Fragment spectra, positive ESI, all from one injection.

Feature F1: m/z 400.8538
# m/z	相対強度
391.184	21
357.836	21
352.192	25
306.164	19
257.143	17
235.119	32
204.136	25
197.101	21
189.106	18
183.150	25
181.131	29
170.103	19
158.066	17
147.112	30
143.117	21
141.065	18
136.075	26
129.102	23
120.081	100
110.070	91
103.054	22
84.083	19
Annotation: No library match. No confident formula. Small ions: 170.103 C6H12N5O+, 120.081 C8H10N+, 103.054 C8H7+. Observed at 214 s.

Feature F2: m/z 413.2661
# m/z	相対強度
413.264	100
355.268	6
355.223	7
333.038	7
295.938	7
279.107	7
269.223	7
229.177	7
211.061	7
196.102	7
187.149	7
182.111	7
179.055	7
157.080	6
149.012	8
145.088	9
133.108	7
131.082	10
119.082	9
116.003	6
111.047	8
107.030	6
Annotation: Ion formula probably C24H38NaO4+. This scan alone may not settle the call. Observed at 363 s.

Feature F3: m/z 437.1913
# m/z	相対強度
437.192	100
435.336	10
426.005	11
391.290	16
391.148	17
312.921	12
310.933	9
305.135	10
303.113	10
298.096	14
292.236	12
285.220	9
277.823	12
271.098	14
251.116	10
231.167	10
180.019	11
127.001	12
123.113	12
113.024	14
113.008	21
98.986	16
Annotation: Ion formula probably C24H30NaO6+. This scan alone may not settle the call. Observed at 367 s.

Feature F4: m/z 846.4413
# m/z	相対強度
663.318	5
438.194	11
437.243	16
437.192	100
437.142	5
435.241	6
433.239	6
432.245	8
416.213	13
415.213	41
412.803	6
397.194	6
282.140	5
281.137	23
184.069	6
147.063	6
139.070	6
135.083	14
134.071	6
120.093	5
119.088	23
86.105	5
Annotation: Ion formula probably C48H64NO12+. Another ion of the same compound would help confirm this. Confidence 0.76. Observed at 372 s.
Peak formulas, by exact mass: 663.318: C38H47O10+; 437.243: C23H35NO7+•; 437.192: C33H25O+; 437.142: C21H25O10+; 433.239: C28H33O4+; 432.245: C17H38NO11+; 415.213: C24H31O6+; 397.194: C31H25+; 281.137: C15H21O5+

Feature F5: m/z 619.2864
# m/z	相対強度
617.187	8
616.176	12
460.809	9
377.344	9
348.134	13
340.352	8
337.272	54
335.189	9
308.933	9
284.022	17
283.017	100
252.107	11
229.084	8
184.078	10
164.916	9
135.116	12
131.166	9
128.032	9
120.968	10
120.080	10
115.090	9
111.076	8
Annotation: Tentatively the lipid LPI 18:2 (C27H49O12P, [M+Na]+). Confidence 0.58. Observed at 378 s.
Peak formulas, by exact mass: 348.134: C15H25O7P+•; 283.017: C6H13NaO9P+; 135.116: C10H15+; 120.968: C2H2O4P+

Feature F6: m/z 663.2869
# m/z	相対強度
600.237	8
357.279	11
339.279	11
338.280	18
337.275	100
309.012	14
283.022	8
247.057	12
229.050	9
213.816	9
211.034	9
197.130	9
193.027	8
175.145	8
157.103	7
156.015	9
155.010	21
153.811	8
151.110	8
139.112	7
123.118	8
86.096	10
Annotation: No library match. No confident formula. Small ions: 139.112 C9H15O+, 86.096 C5H12N+. Observed at 385 s.

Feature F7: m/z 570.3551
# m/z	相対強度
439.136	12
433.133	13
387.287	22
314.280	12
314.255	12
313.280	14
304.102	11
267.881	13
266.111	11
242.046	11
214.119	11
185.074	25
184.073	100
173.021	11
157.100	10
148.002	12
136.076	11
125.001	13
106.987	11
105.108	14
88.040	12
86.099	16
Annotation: Ion C30H53NO7P+, likely [M+H]+ of C30H52NO7P; structure open. This scan alone may not settle the call. Confidence 0.73. Observed at 401 s.
Peak formulas, by exact mass: 242.046: C13H8NO4+; 184.073: C5H15NO4P+; 173.021: C3H10O6P+; 136.076: C8H10NO+; 88.040: C3H6NO2+

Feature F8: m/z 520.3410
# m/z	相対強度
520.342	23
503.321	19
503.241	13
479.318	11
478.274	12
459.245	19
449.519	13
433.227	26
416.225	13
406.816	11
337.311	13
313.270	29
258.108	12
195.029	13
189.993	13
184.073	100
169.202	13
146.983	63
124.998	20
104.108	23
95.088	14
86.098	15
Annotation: Tentatively the lipid LPC 18:2 (C26H50NO7P, [M+H]+). Some main peaks are unassigned, so the spectrum may be mixed. Observed at 402 s.

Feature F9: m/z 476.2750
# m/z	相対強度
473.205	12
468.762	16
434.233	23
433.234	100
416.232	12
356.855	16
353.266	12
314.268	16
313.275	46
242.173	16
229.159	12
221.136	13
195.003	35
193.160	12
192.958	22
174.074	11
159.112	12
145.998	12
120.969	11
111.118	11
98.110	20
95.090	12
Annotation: Likely the lipid LPE 16:0 (C21H44NO7P, [M+Na]+). Confidence 0.75. Observed at 406 s.
Peak formulas, by exact mass: 433.234: C19H39NaO7P+; 353.266: C19H38NaO4+; 314.268: C18H36NO3+; 313.275: C19H37O3+; 242.173: C11H25NNaO3+; 229.159: C16H21O+; 195.003: C3H9NaO6P+; 193.160: C13H21O+; 174.074: C5H13NNaO4+; 145.998: C2H6NNaO3P+; 120.969: C2H2O4P+

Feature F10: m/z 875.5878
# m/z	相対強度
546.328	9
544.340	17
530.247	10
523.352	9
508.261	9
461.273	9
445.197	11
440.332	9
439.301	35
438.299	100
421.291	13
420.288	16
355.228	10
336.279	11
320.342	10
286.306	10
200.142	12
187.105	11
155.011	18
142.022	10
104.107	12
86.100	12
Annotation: Ion formula probably C42H89N2O12P2+. Another ion of the same compound would help confirm this. Confidence 0.68. Observed at 417 s.
Peak formulas, by exact mass: 530.247: C18H46NO12P2+; 523.352: C25H52N2O7P+; 440.332: C32H42N+; 200.142: C14H18N+; 155.011: C3H8O5P+; 104.107: C5H14NO+

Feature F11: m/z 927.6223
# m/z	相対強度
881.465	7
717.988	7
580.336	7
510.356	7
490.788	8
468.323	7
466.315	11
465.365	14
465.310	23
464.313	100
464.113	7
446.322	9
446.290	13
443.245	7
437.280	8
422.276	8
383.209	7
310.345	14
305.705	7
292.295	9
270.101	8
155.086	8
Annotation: Ion formula probably C46H93N2O12P2+. Another ion of the same compound would help confirm this. Confidence 0.79. Observed at 427 s.
Peak formulas, by exact mass: 580.336: C24H56NO10P2+; 510.356: C25H53NO7P+; 310.345: C21H44N+; 270.101: C9H22NO4P2+

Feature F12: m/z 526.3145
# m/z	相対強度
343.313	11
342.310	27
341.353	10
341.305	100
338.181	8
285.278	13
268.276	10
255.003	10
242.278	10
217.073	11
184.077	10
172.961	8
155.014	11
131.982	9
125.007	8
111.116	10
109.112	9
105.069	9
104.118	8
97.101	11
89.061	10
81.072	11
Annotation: Likely the lipid LPS 18:0 (C24H48NO9P, [M+H]+). Confidence 0.75. Observed at 433 s.
Peak formulas, by exact mass: 341.305: C21H41O3+; 285.278: C18H37O2+; 217.073: C12H11NO3+•; 111.116: C8H15+; 105.069: C8H9+; 97.101: C7H13+

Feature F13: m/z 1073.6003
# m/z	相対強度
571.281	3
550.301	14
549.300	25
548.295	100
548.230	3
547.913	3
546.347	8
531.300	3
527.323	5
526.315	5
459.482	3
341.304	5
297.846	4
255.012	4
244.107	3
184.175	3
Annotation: Ion formula probably C48H96N2NaO18P2+. Some main peaks are unassigned, so the spectrum may be mixed. Observed at 441 s.

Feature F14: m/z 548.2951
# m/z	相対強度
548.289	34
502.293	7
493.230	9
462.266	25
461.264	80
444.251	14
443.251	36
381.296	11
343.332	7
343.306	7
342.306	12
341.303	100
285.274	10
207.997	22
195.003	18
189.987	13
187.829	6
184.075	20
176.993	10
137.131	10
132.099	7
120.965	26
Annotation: Tentatively the lipid LPS 18:0 (C24H48NO9P, [M+Na]+). Confidence 0.57. Observed at 441 s.
Peak formulas, by exact mass: 548.289: C24H48NNaO9P+ (precursor); 502.293: C23H46NNaO7P+; 381.296: C21H42NaO4+; 341.303: C21H41O3+; 207.997: C3H8NNaO6P+; 195.003: C3H9NaO6P+; 189.987: C3H6NNaO5P+; 184.075: C12H10NO+; 176.993: C3H7NaO5P+

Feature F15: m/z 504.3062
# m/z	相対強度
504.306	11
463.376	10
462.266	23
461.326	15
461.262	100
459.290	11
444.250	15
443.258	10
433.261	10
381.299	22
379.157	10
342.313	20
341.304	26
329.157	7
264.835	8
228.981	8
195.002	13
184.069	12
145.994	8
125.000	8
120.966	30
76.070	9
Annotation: Likely the lipid LPE 18:0 (C23H48NO7P, [M+Na]+). Confidence 0.75. Observed at 443 s.
Peak formulas, by exact mass: 504.306: C23H48NNaO7P+ (precursor); 461.262: C21H43NaO7P+; 444.250: C20H40NNaO6P+; 381.299: C21H42NaO4+; 341.304: C21H41O3+; 195.002: C3H9NaO6P+

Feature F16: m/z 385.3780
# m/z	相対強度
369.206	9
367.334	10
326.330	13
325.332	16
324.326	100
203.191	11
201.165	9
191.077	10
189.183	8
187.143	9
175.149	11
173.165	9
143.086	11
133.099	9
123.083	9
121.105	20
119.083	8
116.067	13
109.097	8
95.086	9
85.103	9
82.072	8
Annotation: Ion formula probably C23H49N2O2+. This scan alone may not settle the call. Confidence 0.78. Observed at 465 s.
Peak formulas, by exact mass: 324.326: C21H42NO+; 201.165: C15H21+; 187.143: C9H19N2O2+; 175.149: C13H19+; 173.165: C9H21N2O+; 95.086: C7H11+
Candidates for C23H48N2O2 [M+H]+, with the chance of each: N,N-dimethyl-3-(octadecanoylamino)propan-1-amine oxide, CCCCCCCCCCCCCCCCCC(=O)NCCC[N+](C)(C)[O-], p=13%; other, p=87%

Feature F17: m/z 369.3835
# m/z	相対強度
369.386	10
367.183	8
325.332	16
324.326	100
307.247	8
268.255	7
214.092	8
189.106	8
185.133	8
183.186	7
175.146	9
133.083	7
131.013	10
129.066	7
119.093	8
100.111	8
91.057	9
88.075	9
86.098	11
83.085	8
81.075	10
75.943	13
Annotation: Ion C23H49N2O+, likely [M+H]+ of C23H48N2O; structure open. Confidence 0.83. Observed at 474 s.
Peak formulas, by exact mass: 369.386: C23H49N2O+ (precursor); 324.326: C21H42NO+; 183.186: C11H23N2+; 88.075: C4H10NO+; 83.085: C6H11+
Candidates for C23H48N2O [M+H]+, with the chance of each: Stearamidopropyl dimethylamine, CCCCCCCCCCCCCCCCCC(=O)NCCCN(C)C, p=46%; N-[3-(dimethylamino)propyl]-16-methylheptadecanamide, CC(C)CCCCCCCCCCCCCCC(=O)NCCCN(C)C, p=13%; N-[1-(dimethylamino)propan-2-yl]octadecanamide, CCCCCCCCCCCCCCCCCC(=O)NC(C)CN(C)C, p=4%; other, p=37%

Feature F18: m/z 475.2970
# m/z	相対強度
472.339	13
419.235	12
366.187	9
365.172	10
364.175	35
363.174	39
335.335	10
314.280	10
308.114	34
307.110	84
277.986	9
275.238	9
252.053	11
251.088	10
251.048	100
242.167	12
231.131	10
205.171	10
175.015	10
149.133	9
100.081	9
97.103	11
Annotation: Ion C28H44O4P+, likely [M+H]+ of C28H43O4P; structure open. Observed at 519 s.

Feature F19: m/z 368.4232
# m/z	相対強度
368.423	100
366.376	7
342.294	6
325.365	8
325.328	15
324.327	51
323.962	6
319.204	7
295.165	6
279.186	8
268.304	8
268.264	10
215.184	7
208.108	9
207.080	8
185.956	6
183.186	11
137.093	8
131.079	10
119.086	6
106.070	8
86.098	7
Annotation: Ion formula probably C25H54N+. This scan alone may not settle the call. Observed at 546 s.

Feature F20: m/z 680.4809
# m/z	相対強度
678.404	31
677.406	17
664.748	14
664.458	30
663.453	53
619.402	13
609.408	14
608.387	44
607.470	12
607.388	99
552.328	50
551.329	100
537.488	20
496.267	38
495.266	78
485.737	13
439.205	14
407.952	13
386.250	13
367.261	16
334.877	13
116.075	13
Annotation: Ion formula probably C42H67NO4P+. Likely class: Organic phosphoric acids and derivatives. Confidence 0.58. Observed at 580 s.
Peak formulas, by exact mass: 664.458: C42H65O4P+•; 663.453: C42H64O4P+; 609.408: C38H58O4P+; 608.387: C37H55NO4P+; 607.388: C38H56O4P+; 551.329: C34H48O4P+; 495.266: C30H40O4P+; 439.205: C26H32O4P+; 386.250: C27H32NO+

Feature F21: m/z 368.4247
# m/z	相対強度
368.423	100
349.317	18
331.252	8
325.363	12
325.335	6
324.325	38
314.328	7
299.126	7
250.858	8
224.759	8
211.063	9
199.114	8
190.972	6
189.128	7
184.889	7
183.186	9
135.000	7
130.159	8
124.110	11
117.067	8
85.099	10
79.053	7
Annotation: Ion formula probably C25H54N+. Observed at 583 s.

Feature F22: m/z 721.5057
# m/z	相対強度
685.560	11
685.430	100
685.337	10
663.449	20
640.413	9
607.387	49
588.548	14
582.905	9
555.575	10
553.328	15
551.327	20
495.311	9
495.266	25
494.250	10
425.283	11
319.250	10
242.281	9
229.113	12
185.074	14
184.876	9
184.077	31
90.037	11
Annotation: Ion formula probably C44H70N2O4P+. Another ion of the same compound would help confirm this. Observed at 583 s.

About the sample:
Organism: Mus musculus
MS platform: maXis
Preparation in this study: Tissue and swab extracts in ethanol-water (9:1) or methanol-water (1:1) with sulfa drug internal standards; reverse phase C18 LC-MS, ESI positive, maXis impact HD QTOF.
Health: healthy
Genotype: specific pathogen free
Sex: female
Method: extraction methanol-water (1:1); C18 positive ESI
Extract: methanol-water (1:1)
Dataset: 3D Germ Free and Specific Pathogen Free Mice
